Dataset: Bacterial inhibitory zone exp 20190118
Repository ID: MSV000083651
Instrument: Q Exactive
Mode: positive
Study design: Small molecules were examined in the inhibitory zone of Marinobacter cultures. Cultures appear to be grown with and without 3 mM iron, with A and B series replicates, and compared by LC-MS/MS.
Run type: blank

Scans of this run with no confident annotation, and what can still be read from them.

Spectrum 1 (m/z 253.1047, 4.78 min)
81.0701; 9 "C6H9+"
95.0854; 9 "C7H11+"
97.0647; 9 "C6H9O+"
107.0855; 8 "C8H11+"
111.0805; 11 "C7H11O+"
115.0752; 9 "C6H11O2+"
121.0626; 11 "C6H10NaO+"
121.1013; 9 "C9H13+"
123.0417; 100
123.0806; 15
125.0210; 10 "C4H6NaO3+"
137.0577; 39
153.0909; 9 "C9H13O2+"
177.1274; 8
179.0679; 38
195.1000; 44 "C9H16NaO3+ (C2H2O2 lost)"
217.1584; 8
253.1049; 73 "C11H18NaO5+ precursor"
Call: Tentative composition C11H18NaO5+.

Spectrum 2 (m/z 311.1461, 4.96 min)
95.0857; 7 "C7H11+"
97.0649; 11 "C6H9O+"
99.0441; 10 "C5H7O2+"
109.1013; 10 "C8H13+"
111.0806; 8 "C7H11O+"
113.0598; 7 "C6H9O2+"
121.0624; 10 "C6H10NaO+"
123.0417; 67
123.0807; 17
125.0212; 9 "C4H6NaO3+"
137.0574; 24
179.0684; 16
181.0836; 41 "C8H14NaO3+"
193.0835; 20 "C9H14NaO3+"
195.0992; 8 "C9H16NaO3+"
237.1100; 70 "C11H18NaO4+ (C3H6O2 lost)"
253.1414; 10 "C12H22NaO4+ (C2H2O2 lost)"
311.1465; 100 "C14H24NaO6+ precursor"
Call: Ion C14H24NaO6+, likely [M+Na]+ of C14H24O6; structure open.

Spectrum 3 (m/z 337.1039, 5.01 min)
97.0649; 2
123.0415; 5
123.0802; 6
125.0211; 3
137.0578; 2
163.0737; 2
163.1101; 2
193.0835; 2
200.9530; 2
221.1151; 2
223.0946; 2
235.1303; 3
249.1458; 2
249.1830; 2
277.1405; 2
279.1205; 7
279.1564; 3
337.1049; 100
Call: Fragments with one fitting formula: 97.0649 C6H9O+. No confident formula. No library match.

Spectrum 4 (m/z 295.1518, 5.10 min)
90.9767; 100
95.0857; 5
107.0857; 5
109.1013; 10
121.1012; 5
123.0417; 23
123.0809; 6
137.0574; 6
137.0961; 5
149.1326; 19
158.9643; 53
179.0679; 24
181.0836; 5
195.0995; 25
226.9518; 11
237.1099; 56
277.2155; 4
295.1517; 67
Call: Tentative composition C14H24NaO5+.

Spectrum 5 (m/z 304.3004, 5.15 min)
85.0649; 3
91.0543; 34 "C7H7+"
95.0856; 4 "C7H11+"
97.0650; 5
99.0441; 4
99.0805; 4
101.0597; 4
107.0856; 2 "C8H11+"
109.0648; 4
111.0806; 3
113.0599; 6
121.1013; 3 "C9H13+"
123.0802; 3
123.1167; 2 "C9H15+"
127.0752; 3
169.0862; 4
212.2374; 19 "C14H30N+ (C7H8 lost)"
304.3000; 100 "C21H38N+ precursor"
Call: Tentatively Benzododecinium, CCCCCCCCCCCC[N+](C)(C)Cc1ccccc1 or a related isomer (C21H38N, [M]+).
Candidates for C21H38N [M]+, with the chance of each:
  Benzododecinium, CCCCCCCCCCCC[N+](C)(C)Cc1ccccc1 (61%)
  none of these (39%)

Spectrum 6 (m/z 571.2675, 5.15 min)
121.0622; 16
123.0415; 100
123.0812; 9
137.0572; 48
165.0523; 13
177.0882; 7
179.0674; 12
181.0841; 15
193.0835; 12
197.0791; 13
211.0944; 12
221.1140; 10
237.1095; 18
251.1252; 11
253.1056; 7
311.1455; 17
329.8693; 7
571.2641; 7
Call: Candidate ion formulas, none certain: C33H40NaO7+ 0.16. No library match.

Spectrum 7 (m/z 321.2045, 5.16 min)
97.0647; 1 "C6H9O+"
101.0599; 1 "C5H9O2+"
107.0858; 2 "C8H11+"
109.1011; 2 "C8H13+"
123.0416; 2
123.0802; 1
137.0577; 2
149.1333; 1 "C11H17+"
165.0899; 1
181.0478; 1 "C7H10NaO4+"
191.0679; 3 "C9H12NaO3+"
207.1363; 1 "C11H20NaO2+"
253.1398; 1 "C12H22NaO4+ (C5H8 lost)"
263.1618; 3 "C14H24NaO3+ (C3H6O lost)"
263.1986; 2 "C15H28NaO2+ (C2H2O2 lost)"
275.1642; 1
285.2215; 1
321.2038; 100 "C17H30NaO4+ precursor"
Call: Tentative composition C17H30NaO4+. This ion alone may not settle the call.

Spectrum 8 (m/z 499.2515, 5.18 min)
90.9767; 75
121.0622; 12 "C6H10NaO+"
123.0416; 100
123.0802; 12
137.0572; 35
158.9642; 65
179.0679; 16
181.0837; 23 "C8H14NaO3+"
195.0994; 17 "C9H16NaO3+"
197.0786; 24 "C8H14NaO4+"
226.9515; 79
237.1097; 34 "C11H18NaO4+"
251.1249; 12 "C12H20NaO4+"
253.1035; 16 "C11H18NaO5+"
295.1512; 22 "C14H24NaO5+"
309.1671; 14 "C15H26NaO5+"
369.1866; 13 "C17H30NaO7+"
499.2481; 49 "C23H40NaO10+ precursor"
Call: Tentative composition C23H40NaO10+.

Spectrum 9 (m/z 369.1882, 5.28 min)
95.0854; 13 "C7H11+"
97.0648; 18 "C6H9O+"
109.1009; 13 "C8H13+"
121.0627; 13 "C6H10NaO+"
121.1011; 18 "C9H13+"
123.0417; 77
123.0805; 34
137.0573; 35
179.0676; 20
179.1049; 16 "C9H16NaO2+"
181.0834; 34 "C8H14NaO3+"
183.0629; 14 "C7H12NaO4+"
195.0994; 21 "C9H16NaO3+"
209.0784; 28 "C9H14NaO4+"
223.0948; 15 "C10H16NaO4+"
237.1096; 38 "C11H18NaO4+"
295.1512; 23 "C14H24NaO5+ (C3H6O2 lost)"
369.1879; 100 "C17H30NaO7+ precursor"
Call: Ion C17H30NaO7+, likely [M+Na]+ of C17H30O7; structure open.

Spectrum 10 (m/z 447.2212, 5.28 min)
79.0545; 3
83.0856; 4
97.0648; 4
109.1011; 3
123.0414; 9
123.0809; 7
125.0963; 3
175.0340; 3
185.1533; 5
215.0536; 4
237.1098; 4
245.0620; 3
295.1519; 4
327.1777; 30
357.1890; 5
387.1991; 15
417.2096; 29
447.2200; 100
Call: Losses from the precursor: CH2O to 417.2096, C2H4O2 to 387.1991. Fragments with one fitting formula: 125.0963 C8H13O+, 109.1011 C8H13+, 83.0856 C6H11+, 79.0545 C6H7+. No confident formula. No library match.

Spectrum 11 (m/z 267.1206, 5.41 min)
95.0856; 6 "C7H11+"
98.9844; 5
107.0853; 5 "C8H11+"
109.0649; 6 "C7H9O+"
109.1016; 12 "C8H13+"
119.0855; 5 "C9H11+"
121.1014; 6 "C9H13+"
123.0417; 8
123.0804; 11
137.0572; 6
169.0473; 5 "C6H10NaO4+ (C6H10O lost)"
169.0868; 5 "C9H13O3+ (C3H7NaO2 lost)"
179.0680; 9
179.1048; 8 "C9H16NaO2+ (C3H4O3 lost)"
193.0833; 14 "C9H14NaO3+ (C3H6O2 lost)"
209.0786; 25 "C9H14NaO4+ (C3H6O lost)"
209.1165; 5 "C12H17O3+ (H3NaO2 lost)"
267.1207; 100 "C12H20NaO5+ precursor"
Call: Ion C12H20NaO5+, likely [M+Na]+ of C12H20O5; structure open.

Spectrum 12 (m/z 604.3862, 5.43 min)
87.0442; 33 "C4H7O2+"
121.0649; 18 "C8H9O+"
163.0754; 12 "C10H11O2+"
177.1275; 100 "C12H17O+ from *Cc1cc(C)c(O)c(C(C)(C)C)c1"
207.1018; 61 "C12H15O3+"
219.1380; 8 "C14H19O2+ from *C(=O)CCc1cc(C)c(O)c(C(C)(C)C)c1"
263.1644; 64 "C16H23O3+ from *CCOC(=O)CCc1cc(C)c(O)c(C(C)(C)C)c1"
Call: [M+NH4]+ of C34H50O8, probably Cc1cc(CCC(=O)OCCOCCOCCOC(=O)CCc2cc(C)c(O)c(C(C)(C)C)c2)cc(C(C)(C)C)c1O.
Candidates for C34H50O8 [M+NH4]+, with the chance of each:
  Cc1cc(CCC(=O)OCCOCCOCCOC(=O)CCc2cc(C)c(O)c(C(C)(C)C)c2)cc(C(C)(C)C)c1O (84%)
  none of these (16%)

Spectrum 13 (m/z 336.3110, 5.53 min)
85.1013; 16 "C6H13+"
89.0598; 100
90.9767; 24
95.0856; 5 "C7H11+"
97.0648; 10 "C6H9O+"
99.0442; 4 "C5H7O2+"
101.0597; 7 "C5H9O2+"
107.0704; 6 "C4H11O3+"
113.0600; 5 "C6H9O2+"
115.0756; 8 "C6H11O2+"
123.0805; 8
133.0859; 27
151.0966; 78 "C6H15O4+"
158.9643; 14
226.9518; 10
295.1152; 7
319.2841; 25 "C18H39O4+ (NH3 lost)"
Call: Tentatively Triethylene Glycol Monododecyl Ether, CCCCCCCCCCCCOCCOCCOCCO or a related isomer (C18H38O4, [M+NH4]+).
Candidates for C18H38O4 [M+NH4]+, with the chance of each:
  Triethylene Glycol Monododecyl Ether, CCCCCCCCCCCCOCCOCCOCCO (69%)
  2-[2-[2-(10-methylundecoxy)ethoxy]ethoxy]ethanol, CC(C)CCCCCCCCCOCCOCCOCCO (6%)
  2-[2-[2-(3-methylundecoxy)ethoxy]ethoxy]ethanol, CCCCCCCCC(C)CCOCCOCCOCCO (5%)
  2-[2-[2-(9-methylundecoxy)ethoxy]ethoxy]ethanol, CCC(C)CCCCCCCCOCCOCCOCCO (4%)
  2-[2-[2-(5-methylundecoxy)ethoxy]ethoxy]ethanol, CCCCCCC(C)CCCCOCCOCCOCCO (3%)
  none of these (13%)

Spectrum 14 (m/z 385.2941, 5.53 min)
97.0651; 2 "C6H9O+"
121.0628; 2
123.0416; 16
123.0805; 2
125.0215; 2
137.0574; 7
177.0891; 2
179.0681; 3
181.0840; 2
183.0631; 2
193.0838; 2
197.0786; 6
237.1098; 11
251.1259; 1
255.1202; 4
311.1474; 5
324.3267; 10
385.2936; 100 "C20H42NaO5+ precursor"
Call: Tentatively 3,6,9,12-Tetraoxatetracosan-1-ol, CCCCCCCCCCCCOCCOCCOCCOCCO or a related isomer (C20H42O5, [M+Na]+). This ion alone may not settle the call.

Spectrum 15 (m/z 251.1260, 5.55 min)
193.0836; 87 "C9H14NaO3+ (C3H6O lost)"
251.1256; 100 "C12H20NaO4+ precursor"
Call: Ion C12H20NaO4+, likely [M+Na]+ of C12H20O4; structure open.

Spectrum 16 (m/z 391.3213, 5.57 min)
97.0647; 3 "C6H9O+"
123.0420; 3
123.0808; 3
149.0235; 13
323.1486; 6
333.1698; 3
333.2364; 3
333.2766; 59 "C20H38NaO2+ (C3H6O lost)"
391.3204; 100 "C23H44NaO3+ precursor"
Call: Tentative composition C23H44NaO3+.
Candidates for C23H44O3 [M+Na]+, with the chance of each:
  CC(C)CCCC(C)CCCC(C)CCCC(C)(O)C1=COC(C)(C)O1 (8%)
  1-[(4R)-2,2-dimethyl-1,3-dioxolan-4-yl]octadec-2-en-1-ol, CCCCCCCCCCCCCCCC=CC(O)C1COC(C)(C)O1 (6%)
  none of these (86%)

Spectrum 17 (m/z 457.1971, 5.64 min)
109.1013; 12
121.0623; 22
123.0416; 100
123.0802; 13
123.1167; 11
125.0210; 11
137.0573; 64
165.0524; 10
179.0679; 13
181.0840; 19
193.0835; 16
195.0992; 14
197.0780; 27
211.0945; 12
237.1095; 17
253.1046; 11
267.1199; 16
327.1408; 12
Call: Fragments with one fitting formula: 123.1167 C9H15+, 109.1013 C8H13+. No confident formula. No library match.

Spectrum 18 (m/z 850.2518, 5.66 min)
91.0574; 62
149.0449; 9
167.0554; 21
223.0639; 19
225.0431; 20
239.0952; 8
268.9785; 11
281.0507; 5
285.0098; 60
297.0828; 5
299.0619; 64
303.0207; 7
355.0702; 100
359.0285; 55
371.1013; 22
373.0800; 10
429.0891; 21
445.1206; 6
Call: Reads as siloxane background ion.

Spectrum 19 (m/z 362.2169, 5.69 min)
85.0650; 26 "C5H9O+"
90.9766; 43
93.0699; 17 "C7H9+"
95.0492; 18 "C6H7O+"
95.0857; 21 "C7H11+"
97.0649; 98 "C6H9O+"
99.0441; 100 "C5H7O2+"
99.0804; 16 "C6H11O+"
101.0598; 59 "C5H9O2+"
109.0649; 32 "C7H9O+"
109.1015; 17 "C8H13+"
111.0805; 50 "C7H11O+"
113.0597; 70 "C6H9O2+"
115.0755; 23 "C6H11O2+"
123.0805; 54
137.0962; 19 "C9H13O+"
139.0756; 17 "C8H11O2+"
158.9646; 19
Call: Ion C17H32NO7+, likely [M+NH4]+ of C17H28O7; structure open.

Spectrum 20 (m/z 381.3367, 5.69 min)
83.0856; 27 "C6H11+"
95.0855; 47 "C7H11+"
109.1013; 84 "C8H13+"
111.0806; 20 "C7H11O+"
121.1010; 25 "C9H13+"
123.0417; 51
123.1168; 52 "C9H15+"
137.0960; 20 "C9H13O+"
137.1324; 21 "C10H17+"
151.1484; 32 "C11H19+"
193.0837; 48
195.0997; 41
209.0786; 100
223.0943; 20
237.1100; 32
323.1457; 31
363.3262; 78 "C24H43O2+ (H2O lost)"
381.3338; 23 "C24H45O3+ precursor"
Call: Ion formula C24H45O3+; adduct and structure open.

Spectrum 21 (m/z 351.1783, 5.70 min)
95.0856; 3 "C7H11+"
109.1012; 5 "C8H13+"
123.0416; 16
123.0802; 4
179.0682; 10
193.0832; 7 "C9H14NaO3+"
233.1147; 8 "C12H18NaO3+"
235.0942; 22 "C11H16NaO4+"
237.1094; 9 "C11H18NaO4+"
251.1258; 4 "C12H20NaO4+"
291.1562; 4 "C15H24NaO4+ (C2H4O2 lost)"
293.1361; 85 "C14H22NaO5+ (C3H6O lost)"
351.1780; 100 "C17H28NaO6+ precursor"
Call: Ion C17H28NaO6+, likely [M+Na]+ of C17H28O6; structure open.

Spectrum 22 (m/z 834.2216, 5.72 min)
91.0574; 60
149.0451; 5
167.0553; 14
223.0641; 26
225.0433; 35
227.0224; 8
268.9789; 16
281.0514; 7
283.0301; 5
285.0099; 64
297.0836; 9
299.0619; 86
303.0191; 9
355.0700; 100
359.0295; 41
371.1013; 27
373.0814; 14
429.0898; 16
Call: Reads as siloxane background ion.

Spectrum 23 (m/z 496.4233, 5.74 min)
85.1014; 13 "C6H13+"
89.0598; 100
95.0854; 14 "C7H11+"
97.0648; 22 "C6H9O+"
99.0442; 16 "C5H7O2+"
101.0600; 10 "C5H9O2+"
109.1014; 20 "C8H13+"
111.0805; 12 "C7H11O+"
113.0600; 12 "C6H9O2+"
121.1010; 11 "C9H13+"
123.0806; 19
123.1168; 15 "C9H15+"
125.0963; 10 "C8H13O+"
133.0860; 54
177.1123; 16
283.1748; 27 "C12H27O7+"
461.3983; 22
479.3986; 24
Call: Ion C26H58NO7+, likely [M+NH4]+ of C26H54O7; structure open. A better scan would help confirm this.
Candidates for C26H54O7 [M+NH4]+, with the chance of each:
  3,6,9,12,15,18-Hexaoxadotriacontan-1-ol, CCCCCCCCCCCCCCOCCOCCOCCOCCOCCOCCO (28%)
  CCCCCCCCCCCCC(C)OCCOCCOCCOCCOCCOCCO (in silico) (5%)
  none of these (67%)

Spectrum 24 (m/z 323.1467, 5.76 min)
97.0647; 2 "C6H9O+"
99.0440; 1 "C5H7O2+"
109.1012; 2 "C8H13+"
123.0414; 6
123.0805; 3
137.0574; 2
137.0961; 2 "C9H13O+"
177.0887; 5 "C9H14NaO2+"
191.0676; 2 "C9H12NaO3+"
193.0837; 5 "C9H14NaO3+"
209.0786; 5 "C9H14NaO4+"
219.0991; 2 "C11H16NaO3+"
235.1304; 14 "C12H20NaO3+ (C3H4O3 lost)"
237.1102; 3 "C11H18NaO4+ (C4H6O2 lost)"
263.1258; 2 "C13H20NaO4+ (C2H4O2 lost)"
265.1048; 27 "C12H18NaO5+ (C3H6O lost)"
277.1405; 2 "C14H22NaO4+ (CH2O2 lost)"
323.1467; 100 "C15H24NaO6+ precursor"
Call: Ion C15H24NaO6+, likely [M+Na]+ of C15H24O6; structure open.

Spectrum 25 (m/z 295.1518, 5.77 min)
90.9767; 40
123.0416; 31
123.0804; 7
137.0573; 7
158.9641; 22
179.0679; 44
195.0992; 42 "C9H16NaO3+"
207.0985; 4 "C10H16NaO3+ (C4H8O2 lost)"
221.1150; 4 "C11H18NaO3+ (C3H6O2 lost)"
226.9513; 4
237.1098; 100 "C11H18NaO4+ (C3H6O lost)"
295.1516; 94 "C14H24NaO5+ precursor"
Call: Tentative composition C14H24NaO5+.
